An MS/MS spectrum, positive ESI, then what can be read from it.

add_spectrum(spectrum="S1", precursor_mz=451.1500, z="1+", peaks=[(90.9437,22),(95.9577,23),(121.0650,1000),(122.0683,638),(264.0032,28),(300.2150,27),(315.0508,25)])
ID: Tentative formulas, best first: C24H23N2O7+, score 0.35. By mass alone: 121.0650 C8H9O+. RT = 120 s

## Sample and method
Organism: Cucumis melo
Mass spectrometer: Q Exactive
Time: 5 days
Material: root, middle section
Treatment: uninoculated control
Data set: bacterized roots
